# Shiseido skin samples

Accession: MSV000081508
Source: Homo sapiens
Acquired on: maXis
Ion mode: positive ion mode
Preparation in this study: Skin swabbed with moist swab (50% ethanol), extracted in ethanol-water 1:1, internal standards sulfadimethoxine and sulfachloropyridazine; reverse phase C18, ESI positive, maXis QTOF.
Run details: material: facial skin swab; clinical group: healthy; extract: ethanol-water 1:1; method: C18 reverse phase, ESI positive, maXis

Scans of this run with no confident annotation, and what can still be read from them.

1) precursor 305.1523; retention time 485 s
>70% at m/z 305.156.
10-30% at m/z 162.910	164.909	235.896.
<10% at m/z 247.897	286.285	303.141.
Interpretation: Best ion formula, uncertain: C16H22ClN4+.

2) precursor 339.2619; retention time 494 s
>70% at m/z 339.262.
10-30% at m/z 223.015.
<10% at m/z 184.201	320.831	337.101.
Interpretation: Best ion formula, uncertain: C22H36NaO+. Another ion of the same compound would help confirm this.

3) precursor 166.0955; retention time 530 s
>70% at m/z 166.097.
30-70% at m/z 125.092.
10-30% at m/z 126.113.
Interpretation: Best ion formula, uncertain: C8H12N3O+. A better scan would help confirm this.

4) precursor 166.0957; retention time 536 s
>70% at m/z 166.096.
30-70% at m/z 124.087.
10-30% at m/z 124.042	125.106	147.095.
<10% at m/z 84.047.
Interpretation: Best ion formula, uncertain: C8H12N3O+. A better scan would help confirm this.

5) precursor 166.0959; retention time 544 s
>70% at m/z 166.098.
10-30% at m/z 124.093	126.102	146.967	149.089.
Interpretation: Best ion formula, uncertain: C8H12N3O+. A better scan would help confirm this.

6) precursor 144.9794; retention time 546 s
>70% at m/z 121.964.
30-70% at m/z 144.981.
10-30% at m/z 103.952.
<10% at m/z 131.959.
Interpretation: Likely inorganic or metal-containing ion. (p = 0.80)

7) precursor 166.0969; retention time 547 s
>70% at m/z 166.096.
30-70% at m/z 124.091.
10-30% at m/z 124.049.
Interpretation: Best ion formula, uncertain: C8H12N3O+. A better scan would help confirm this.

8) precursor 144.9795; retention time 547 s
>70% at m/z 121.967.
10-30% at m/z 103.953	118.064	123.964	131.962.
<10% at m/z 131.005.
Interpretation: Likely inorganic or metal-containing ion. (p = 0.80)

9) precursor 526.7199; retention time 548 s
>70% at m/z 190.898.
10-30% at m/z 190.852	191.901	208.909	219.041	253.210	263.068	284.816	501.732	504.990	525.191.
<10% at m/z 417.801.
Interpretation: Likely inorganic or metal-containing ion. A better scan would help confirm this. (p = 0.55)

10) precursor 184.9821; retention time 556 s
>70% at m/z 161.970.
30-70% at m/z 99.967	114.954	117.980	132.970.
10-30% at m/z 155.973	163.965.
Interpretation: Likely inorganic or metal-containing ion. A better scan would help confirm this. (p = 0.75)

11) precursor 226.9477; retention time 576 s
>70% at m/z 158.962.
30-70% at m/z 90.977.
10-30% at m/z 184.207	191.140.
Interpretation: Likely inorganic or metal-containing ion. (p = 0.80)

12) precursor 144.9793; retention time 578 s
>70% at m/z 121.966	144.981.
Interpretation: Likely inorganic or metal-containing ion. A better scan would help confirm this. (p = 0.78)

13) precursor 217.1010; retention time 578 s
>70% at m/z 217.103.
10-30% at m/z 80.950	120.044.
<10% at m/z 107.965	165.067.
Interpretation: Likely inorganic or metal-containing ion. A better scan would help confirm this. (p = 0.78)

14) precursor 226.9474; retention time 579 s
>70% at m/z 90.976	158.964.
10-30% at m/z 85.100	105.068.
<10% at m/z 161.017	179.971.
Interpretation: Likely inorganic or metal-containing ion. A better scan would help confirm this. (p = 0.78)

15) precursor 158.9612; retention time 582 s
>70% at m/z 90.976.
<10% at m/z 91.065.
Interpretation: Likely inorganic or metal-containing ion. A better scan would help confirm this. (p = 0.78)

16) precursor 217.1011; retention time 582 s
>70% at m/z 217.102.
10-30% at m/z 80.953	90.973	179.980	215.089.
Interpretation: Likely inorganic or metal-containing ion. A better scan would help confirm this. (p = 0.76)
